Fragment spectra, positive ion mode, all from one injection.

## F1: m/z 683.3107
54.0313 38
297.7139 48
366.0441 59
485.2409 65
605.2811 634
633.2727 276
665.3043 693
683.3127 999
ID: Precursor loses H2O to 665.3043. Tentative formulas, best first: C37H47O12+ (score 0.16, explains 87%). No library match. tR 5.7 min.

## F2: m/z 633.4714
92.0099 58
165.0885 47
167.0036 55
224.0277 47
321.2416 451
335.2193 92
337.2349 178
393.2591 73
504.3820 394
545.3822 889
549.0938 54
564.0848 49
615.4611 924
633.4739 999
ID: Ion formula probably C36H66NaO7+. This spectrum alone may not be enough to confirm it. (p = 0.55). tR 6.6 min.
Fragment ions: m/z 165.0885 C8H14NaO2+; m/z 335.2193 C18H32NaO4+; m/z 337.2349 C18H34NaO4+; m/z 393.2591 C21H38NaO5+; m/z 545.3822 C31H54NaO6+ (loss of C5H12O); m/z 615.4611 C36H64NaO6+ (loss of H2O); m/z 633.4739 precursor

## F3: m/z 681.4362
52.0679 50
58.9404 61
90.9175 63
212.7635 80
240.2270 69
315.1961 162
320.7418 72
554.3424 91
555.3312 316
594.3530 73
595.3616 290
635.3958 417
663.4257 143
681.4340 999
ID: Precursor loses H2O to 663.4257, C2H6O to 635.3958. Formula: undetermined. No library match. tR 6.2 min.

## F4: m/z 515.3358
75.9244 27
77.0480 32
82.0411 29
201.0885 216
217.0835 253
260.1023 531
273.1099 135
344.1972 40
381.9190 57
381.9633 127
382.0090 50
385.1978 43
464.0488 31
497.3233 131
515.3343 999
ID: Ion C29H48NaO6+, likely [M+Na]+ of C29H48O6; structure open. This ion alone may not settle the call. (p = 0.78). tR 6.0 min.
Fragment ions: m/z 201.0885 C11H14NaO2+; m/z 217.0835 C11H14NaO3+; m/z 273.1099 C14H18NaO4+; m/z 385.1978 C21H30NaO5+ (loss of C8H18O); m/z 497.3233 C29H46NaO5+ (loss of H2O); m/z 515.3343 precursor

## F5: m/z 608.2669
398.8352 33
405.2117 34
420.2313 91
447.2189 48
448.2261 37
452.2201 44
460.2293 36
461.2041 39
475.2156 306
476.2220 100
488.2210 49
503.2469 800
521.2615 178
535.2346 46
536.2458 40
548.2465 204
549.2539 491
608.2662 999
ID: Precursor loses C2H4O2 to 548.2465, C5H8O4 to 476.2220. Formula: undetermined. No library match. tR 6.0 min.

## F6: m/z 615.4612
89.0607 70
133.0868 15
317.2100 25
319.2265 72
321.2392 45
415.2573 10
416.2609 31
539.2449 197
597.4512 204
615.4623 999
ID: Precursor loses H2O to 597.4512. By mass alone: 89.0607 C4H9O2+. Formula: undetermined. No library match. tR 6.4 min.

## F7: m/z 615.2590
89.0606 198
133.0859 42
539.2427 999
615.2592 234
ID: By mass alone: 89.0606 C4H9O2+. Tentative formulas, best first: C36H39O9+ (score 0.31, explains 63%). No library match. tR 6.3 min.

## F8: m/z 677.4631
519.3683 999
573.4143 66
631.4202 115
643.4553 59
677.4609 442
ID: Precursor loses C2H6O to 631.4202. Tentative formulas, best first: C39H65O9+ (score 0.27, explains 84%). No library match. tR 6.8 min.

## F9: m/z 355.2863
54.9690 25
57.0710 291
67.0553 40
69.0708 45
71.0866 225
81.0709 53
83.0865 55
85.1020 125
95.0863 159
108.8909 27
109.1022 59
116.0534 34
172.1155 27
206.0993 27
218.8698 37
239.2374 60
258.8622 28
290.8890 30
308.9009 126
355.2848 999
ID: Tentative formulas, best first: C21H39O4+ (score 0.76, explains 65%); C22H35N4+ (score 0.22, explains 65%). If right, neutral C21H38O4, [M+H]+. If C21H39O4+: fragment formulas: 239.2374 C16H31O+, 109.1022 C8H13+, 95.0863 C7H11+, 85.1020 C6H13+, 83.0865 C6H11+, 81.0709 C6H9+, 71.0866 C5H11+, 69.0708 C5H9+, 67.0553 C5H7+, 57.0710 C4H9+. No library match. tR 6.4 min.

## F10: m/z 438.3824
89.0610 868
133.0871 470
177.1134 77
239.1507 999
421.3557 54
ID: Ion C23H52NO6+, likely [M+NH4]+ of C23H48O6; structure open. A better scan would help confirm this. (p = 0.91). tR 5.6 min.
Ranked candidates for C23H48O6 [M+NH4]+: 2-[2-[2-[2-(2-tridecoxyethoxy)ethoxy]ethoxy]ethoxy]ethanol, CCCCCCCCCCCCCOCCOCCOCCOCCOCCO (30%); other (70%)
Fragment ions: m/z 239.1507 C10H23O6+ (loss of C13H29N); m/z 421.3557 C23H49O6+ (loss of NH3)

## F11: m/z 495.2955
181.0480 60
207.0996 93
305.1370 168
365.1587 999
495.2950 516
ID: Tentative formulas, best first: C25H44NaO8+ (score 0.18, explains 90%); C22H43N2O10+ (score 0.15, explains 89%). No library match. tR 5.7 min.

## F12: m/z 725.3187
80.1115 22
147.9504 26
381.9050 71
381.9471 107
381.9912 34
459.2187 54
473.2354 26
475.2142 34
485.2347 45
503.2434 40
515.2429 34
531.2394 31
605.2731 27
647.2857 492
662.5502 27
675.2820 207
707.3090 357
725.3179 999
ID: Precursor loses H2O to 707.3090. Tentative formulas, best first: C27H53N2O20+ (score 0.09, explains 90%). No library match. tR 6.1 min.

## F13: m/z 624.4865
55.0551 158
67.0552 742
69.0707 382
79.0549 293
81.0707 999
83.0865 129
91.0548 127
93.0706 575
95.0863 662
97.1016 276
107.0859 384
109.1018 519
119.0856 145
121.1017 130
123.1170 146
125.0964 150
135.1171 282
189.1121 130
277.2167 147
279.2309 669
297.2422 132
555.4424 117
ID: By mass alone: 109.1018 C8H13+, 97.1016 C7H13+, 95.0863 C7H11+, 93.0706 C7H9+, 91.0548 C7H7+, 83.0865 C6H11+, 81.0707 C6H9+, 79.0549 C6H7+, 69.0707 C5H9+, 67.0552 C5H7+, 55.0551 C4H7+. Tentative formulas, best first: C36H66NO7+ (score 0.36, explains 100%). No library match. tR 6.2 min.

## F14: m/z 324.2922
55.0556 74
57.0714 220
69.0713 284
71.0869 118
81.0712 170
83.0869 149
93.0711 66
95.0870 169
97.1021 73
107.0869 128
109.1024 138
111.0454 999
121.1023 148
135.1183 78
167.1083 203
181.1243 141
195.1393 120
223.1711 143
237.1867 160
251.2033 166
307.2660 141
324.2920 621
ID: Ion C20H38NO2+, likely [M+NH4]+ of C20H34O2; structure open. (p = 0.83). tR 5.6 min.
Fragment ions: m/z 55.0556 C4H7+; m/z 57.0714 C4H9+; m/z 69.0713 C5H9+; m/z 71.0869 C5H11+; m/z 81.0712 C6H9+; m/z 83.0869 C6H11+; m/z 93.0711 C7H9+; m/z 95.0870 C7H11+; m/z 97.1021 C7H13+; m/z 107.0869 C8H11+; m/z 109.1024 C8H13+; m/z 111.0454 C6H7O2+; m/z 121.1023 C9H13+; m/z 135.1183 C10H15+ (loss of C10H23NO2); m/z 167.1083 C10H15O2+ (loss of C10H23N); m/z 181.1243 C11H17O2+ (loss of C9H21N); m/z 195.1393 C12H19O2+ (loss of C8H19N); m/z 223.1711 C14H23O2+ (loss of C6H15N); m/z 237.1867 C15H25O2+ (loss of C5H13N); m/z 251.2033 C16H27O2+ (loss of C4H11N); m/z 307.2660 C20H35O2+ (loss of NH3); m/z 324.2920 precursor

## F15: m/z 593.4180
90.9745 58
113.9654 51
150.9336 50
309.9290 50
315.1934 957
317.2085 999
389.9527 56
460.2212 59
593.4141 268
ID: Ion formula probably C36H58NaO5+. This ion alone may not settle the call. (p = 0.56). tR 6.9 min.
Fragment ions: m/z 315.1934 C18H28NaO3+; m/z 317.2085 C18H30NaO3+; m/z 593.4141 precursor

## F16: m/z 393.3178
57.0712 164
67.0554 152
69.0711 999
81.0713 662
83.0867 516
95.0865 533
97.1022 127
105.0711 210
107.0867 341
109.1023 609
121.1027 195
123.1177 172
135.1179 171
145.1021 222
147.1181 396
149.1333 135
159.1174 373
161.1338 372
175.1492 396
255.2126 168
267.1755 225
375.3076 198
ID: Precursor loses H2O to 375.3076. Tentative formulas, best first: C28H41O+ (score 0.90, explains 100%); C25H45OS+ (score 0.08, explains 96%). If C28H41O+: peaks explained: 375.3076 C28H39+, 267.1755 C19H23O+, 255.2126 C19H27+, 175.1492 C13H19+, 161.1338 C12H17+, 159.1174 C12H15+, 149.1333 C11H17+, 147.1181 C11H15+, 145.1021 C11H13+, 135.1179 C10H15+, 123.1177 C9H15+, 121.1027 C9H13+, 109.1023 C8H13+, 107.0867 C8H11+, 105.0711 C8H9+, 97.1022 C7H13+, 95.0865 C7H11+, 83.0867 C6H11+, 81.0713 C6H9+, 69.0711 C5H9+, 67.0554 C5H7+, 57.0712 C4H9+. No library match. tR 6.2 min.

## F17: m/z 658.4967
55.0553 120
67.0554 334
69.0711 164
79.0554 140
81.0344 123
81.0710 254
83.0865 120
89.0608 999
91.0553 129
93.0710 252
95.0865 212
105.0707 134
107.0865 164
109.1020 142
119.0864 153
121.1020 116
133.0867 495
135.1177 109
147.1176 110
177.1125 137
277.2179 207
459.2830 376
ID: By mass alone: 147.1176 C11H15+, 135.1177 C10H15+, 121.1020 C9H13+, 119.0864 C9H11+, 109.1020 C8H13+, 107.0865 C8H11+, 105.0707 C8H9+, 95.0865 C7H11+, 93.0710 C7H9+, 91.0553 C7H7+, 89.0608 C4H9O2+, 83.0865 C6H11+, 81.0710 C6H9+, 79.0554 C6H7+, 69.0711 C5H9+, 67.0554 C5H7+, 55.0553 C4H7+. Formula: undetermined. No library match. tR 5.7 min.

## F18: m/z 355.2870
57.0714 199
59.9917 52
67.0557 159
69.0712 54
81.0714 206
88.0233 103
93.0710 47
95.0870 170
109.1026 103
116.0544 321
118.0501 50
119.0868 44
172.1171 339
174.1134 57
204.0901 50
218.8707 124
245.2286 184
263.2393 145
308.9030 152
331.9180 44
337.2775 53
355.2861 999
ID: Ion formula probably C21H39O4+. A better scan would help confirm this. (p = 0.90). tR 5.6 min.
Fragment ions: m/z 57.0714 C4H9+; m/z 67.0557 C5H7+; m/z 69.0712 C5H9+; m/z 81.0714 C6H9+; m/z 93.0710 C7H9+; m/z 95.0870 C7H11+; m/z 109.1026 C8H13+; m/z 119.0868 C9H11+; m/z 245.2286 C18H29+ (loss of C3H10O4); m/z 263.2393 C18H31O+ (loss of C3H8O3); m/z 337.2775 C21H37O3+ (loss of H2O); m/z 355.2861 precursor

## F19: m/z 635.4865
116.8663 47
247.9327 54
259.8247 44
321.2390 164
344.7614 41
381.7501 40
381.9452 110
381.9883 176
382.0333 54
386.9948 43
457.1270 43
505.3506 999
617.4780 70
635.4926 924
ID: Tentative formulas, best first: C36H68NaO7+ (score 0.22, explains 41%); C33H67N2O9+ (score 0.22, explains 46%). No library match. tR 6.8 min.

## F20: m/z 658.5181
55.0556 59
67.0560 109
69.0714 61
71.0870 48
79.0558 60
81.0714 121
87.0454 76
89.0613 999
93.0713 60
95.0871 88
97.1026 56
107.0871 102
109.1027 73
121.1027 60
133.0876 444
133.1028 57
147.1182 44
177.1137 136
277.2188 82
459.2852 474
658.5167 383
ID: Ion C33H72NO11+, likely [M+NH4]+ of C33H68O11; structure open. (p = 0.72). tR 5.6 min.
Ranked candidates for C33H68O11 [M+NH4]+: C13-Alcohol-10-ethoxylate, CCCCCCCCCCCCCOCCOCCOCCOCCOCCOCCOCCOCCOCCOCCO (22%); CCCCCCCCCCCC(C)OCCOCCOCCOCCOCCOCCOCCOCCOCCOCCO (20%); CC(C)CCCCCCCCCCOCCOCCOCCOCCOCCOCCOCCOCCOCCOCCO (5%); other (53%)
Fragment ions: m/z 55.0556 C4H7+; m/z 67.0560 C5H7+; m/z 69.0714 C5H9+; m/z 71.0870 C5H11+; m/z 79.0558 C6H7+; m/z 81.0714 C6H9+; m/z 87.0454 C4H7O2+; m/z 89.0613 C4H9O2+; m/z 93.0713 C7H9+; m/z 95.0871 C7H11+; m/z 97.1026 C7H13+; m/z 107.0871 C8H11+; m/z 109.1027 C8H13+; m/z 121.1027 C9H13+; m/z 133.0876 C6H13O3+; m/z 133.1028 C10H13+; m/z 147.1182 C11H15+; m/z 177.1137 C8H17O4+; m/z 277.2188 C18H29O2+; m/z 459.2852 C20H43O11+ (loss of C13H29N); m/z 658.5167 precursor

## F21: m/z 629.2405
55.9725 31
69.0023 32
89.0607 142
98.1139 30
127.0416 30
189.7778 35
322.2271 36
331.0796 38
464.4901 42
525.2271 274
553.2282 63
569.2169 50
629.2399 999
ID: Precursor loses C2H4O2 to 569.2169. By mass alone: 89.0607 C4H9O2+. Tentative formulas, best first: C32H36F3N4O4S+ (score 0.15, explains 80%). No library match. tR 6.3 min.

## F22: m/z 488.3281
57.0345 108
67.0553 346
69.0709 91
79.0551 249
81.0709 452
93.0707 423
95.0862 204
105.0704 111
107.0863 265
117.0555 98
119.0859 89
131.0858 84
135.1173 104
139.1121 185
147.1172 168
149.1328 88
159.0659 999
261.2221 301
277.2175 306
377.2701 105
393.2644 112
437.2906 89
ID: By mass alone: 107.0863 C8H11+, 105.0704 C8H9+, 95.0862 C7H11+, 93.0707 C7H9+, 81.0709 C6H9+, 79.0551 C6H7+, 69.0709 C5H9+, 67.0553 C5H7+, 57.0345 C3H5O+. Formula: undetermined. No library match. tR 5.3 min.

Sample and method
Organism or sample type: Amorphophallus paeoniifolius
Mass spectrometer: Q Exactive
Run details: extract: ethyl acetate (100%); method: Q Exactive, reverse phase C18, ESI positive; material: leaves
Title: sdiv ecometabolomics toydataset
